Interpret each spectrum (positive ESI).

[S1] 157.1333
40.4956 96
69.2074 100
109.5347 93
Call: The ion is C8H17N2O+. A better scan would help confirm this. Much of the strong signal is not assigned to this ion. Eluted at 1185 s. CE 50.

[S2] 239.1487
55.8439 15
89.0596 100 C4H9O2+ loss of C6H14O4
94.6519 14
133.0870 18
148.7709 15
151.5269 15
Call: Tentatively pentaethylene glycol, OCCOCCOCCOCCOCCO (C10H22O6, [M+H]+). A better scan would help confirm this. Eluted at 1187 s. CE 50.
Candidates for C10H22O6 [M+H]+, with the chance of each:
- pentaethylene glycol, OCCOCCOCCOCCOCCO 0.61
- other 0.39

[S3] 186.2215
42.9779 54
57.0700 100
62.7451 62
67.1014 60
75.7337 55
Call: The ion is C12H28N+. A better scan would help confirm this. Much of the strong signal is not assigned to this ion. The spectrum may be mixed. Eluted at 1185 s. CE 50.

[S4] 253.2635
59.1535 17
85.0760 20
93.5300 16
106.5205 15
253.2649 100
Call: Ion formula probably C16H33N2+. A better scan would help confirm this. Eluted at 1183 s. CE 50.

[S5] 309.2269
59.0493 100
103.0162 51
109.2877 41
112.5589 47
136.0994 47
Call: The ion is C15H33O6+. A better scan would help confirm this. Much of the strong signal is not assigned to this ion. Eluted at 1183 s. CE 50.

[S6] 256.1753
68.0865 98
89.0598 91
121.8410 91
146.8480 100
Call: The ion is C10H26NO6+. Another ion of the same compound would help confirm this. Eluted at 1186 s. CE 50.

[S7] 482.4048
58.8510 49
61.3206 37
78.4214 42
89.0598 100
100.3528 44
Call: The ion is C25H56NO7+. A better scan would help confirm this. Much of the strong signal is not assigned to this ion. Eluted at 1185 s. CE 50.

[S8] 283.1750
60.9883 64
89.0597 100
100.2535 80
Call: The ion is C12H27O7+. A better scan would help confirm this. Much of the strong signal is not assigned to this ion. Eluted at 1183 s. CE 50.

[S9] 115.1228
42.9252 11
50.9868 13
55.0541 25 C4H7+ loss of C2H8N2
59.0008 12
70.0646 12 C4H8N+ loss of C2H7N
72.0808 100 C4H10N+ loss of C2H5N
87.0916 13 C4H11N2+ loss of C2H4
Call: C6H15N2+; most likely C6H14N2 as [M+H]+. No structure assigned. Eluted at 1184 s. CE 50.
Candidates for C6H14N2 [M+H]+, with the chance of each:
- 2,4,5-trimethylimidazolidine, CC1NC(C)C(C)N1 0.05
- 2-methyl-1,3-diazepane, CC1NCCCCN1 0.04
- N'-ethenylbutane-1,4-diamine, C=CNCCCCN 0.04
- 2-(aziridin-1-yl)-2-methylpropan-1-amine, CC(C)(CN)N1CC1 0.03
- other 0.84

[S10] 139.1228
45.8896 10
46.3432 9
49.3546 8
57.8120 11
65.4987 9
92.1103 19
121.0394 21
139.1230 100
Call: The ion is C8H15N2+. A better scan would help confirm this. Eluted at 1187 s. CE 50.

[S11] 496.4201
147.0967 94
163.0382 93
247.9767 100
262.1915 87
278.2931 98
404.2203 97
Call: Ion formula probably C26H58NO7+. A better scan would help confirm this. Much of the strong signal is not assigned to this ion. Eluted at 1184 s. CE 50.

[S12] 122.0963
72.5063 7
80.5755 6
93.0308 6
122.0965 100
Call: Ion formula probably C8H12N+. Another ion of the same compound would help confirm this. Eluted at 1183 s. CE 50.

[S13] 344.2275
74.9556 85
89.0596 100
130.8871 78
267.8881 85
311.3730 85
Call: Likely heptaethylene glycol, OCCOCCOCCOCCOCCOCCOCCO (C14H30O8, [M+NH4]+). Much of the strong signal is not assigned to this ion. Eluted at 1184 s. CE 50.

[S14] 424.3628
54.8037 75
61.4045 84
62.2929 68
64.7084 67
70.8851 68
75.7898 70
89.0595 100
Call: Ion formula probably C22H50NO6+. A better scan would help confirm this. Much of the strong signal is not assigned to this ion. Eluted at 1183 s. CE 50.

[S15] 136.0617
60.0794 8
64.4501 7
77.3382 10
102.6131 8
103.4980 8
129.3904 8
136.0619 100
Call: The ion is C5H6N5+. A better scan would help confirm this. Eluted at 1185 s. CE 50.

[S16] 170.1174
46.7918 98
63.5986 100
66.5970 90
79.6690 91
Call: The ion is C9H16NO2+. A better scan would help confirm this. Much of the strong signal is not assigned to this ion. Eluted at 1185 s. CE 50.

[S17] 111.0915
43.7527 2
60.9193 2
62.1616 2
70.0652 21 C4H8N+ loss of C2H3N
95.4227 2
111.0916 100 C6H11N2+ (precursor)
Call: The ion is C6H11N2+. A better scan would help confirm this. Eluted at 1186 s. CE 50.

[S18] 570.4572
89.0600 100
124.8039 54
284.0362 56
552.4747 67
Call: Ion formula probably C29H64NO9+. A better scan would help confirm this. Eluted at 1186 s. CE 50.

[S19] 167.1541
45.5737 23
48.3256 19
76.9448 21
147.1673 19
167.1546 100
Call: Ion formula probably C10H19N2+. Another ion of the same compound would help confirm this. Eluted at 1185 s. CE 50.

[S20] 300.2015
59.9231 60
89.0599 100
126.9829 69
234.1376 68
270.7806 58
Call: The ion is C12H30NO7+. Another ion of the same compound would help confirm this. Much of the strong signal is not assigned to this ion. Eluted at 1185 s. CE 50.

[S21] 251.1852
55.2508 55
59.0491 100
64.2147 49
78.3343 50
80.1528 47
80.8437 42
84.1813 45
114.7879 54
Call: The ion is C12H27O5+. A better scan would help confirm this. Much of the strong signal is not assigned to this ion. Eluted at 1186 s. CE 50.

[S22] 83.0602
42.0338 100 C2H4N+ loss of C2H3N
43.7869 2
43.8433 2
44.8727 2
67.8995 2
83.0603 17 C4H7N2+ (precursor)
Call: The ion is C4H7N2+. A better scan would help confirm this. Eluted at 1185 s. CE 50.

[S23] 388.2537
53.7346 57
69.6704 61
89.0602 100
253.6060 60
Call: Ion formula probably C16H38NO9+. A better scan would help confirm this. Much of the strong signal is not assigned to this ion. Eluted at 1183 s. CE 50.

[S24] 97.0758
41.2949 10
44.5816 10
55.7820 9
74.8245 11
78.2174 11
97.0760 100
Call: Ion formula probably C5H9N2+. A better scan would help confirm this. Eluted at 1187 s. CE 50.

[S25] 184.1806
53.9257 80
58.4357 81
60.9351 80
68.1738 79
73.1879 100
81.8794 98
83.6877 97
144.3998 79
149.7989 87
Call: Ion formula probably C10H22N3+. A better scan would help confirm this. Much of the strong signal is not assigned to this ion. The spectrum may be mixed. Eluted at 1186 s. CE 50.

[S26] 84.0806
41.4620 19
42.0339 100 C2H4N+ loss of C3H6
50.9060 15
62.8710 15
67.4758 16
76.8621 16
Call: The ion is C5H10N+. Possibly formed in the source. Eluted at 1184 s. CE 50.

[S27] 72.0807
40.9694 12
44.0494 20 C2H6N+ loss of C2H4
51.7400 11
55.0542 26 C4H7+ loss of NH3
72.0807 100 C4H10N+ (precursor)
Call: C4H10N+; most likely C4H9N as [M+H]+. No structure assigned. Eluted at 1184 s. CE 50.
Candidates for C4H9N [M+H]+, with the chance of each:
- Pyrrolidine, C1CCNC1 0.18
- other 0.82

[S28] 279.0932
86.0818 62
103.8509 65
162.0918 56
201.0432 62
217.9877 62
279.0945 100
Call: Ion formula probably C18H16OP+. A better scan would help confirm this. Much of the strong signal is not assigned to this ion. Eluted at 1185 s. CE 50.

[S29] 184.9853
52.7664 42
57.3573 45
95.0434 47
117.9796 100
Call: Reads as inorganic or metal-containing ion. A better scan would help confirm this. Eluted at 1183 s. CE 50.

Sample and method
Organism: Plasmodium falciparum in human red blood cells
Instrument: Thermo Orbitrap Exploris 240
Strain: PfD7-GFP
Material: red blood cells
Time: 8 h
Treatment: vehicle (DMSO)
Health: infected
Run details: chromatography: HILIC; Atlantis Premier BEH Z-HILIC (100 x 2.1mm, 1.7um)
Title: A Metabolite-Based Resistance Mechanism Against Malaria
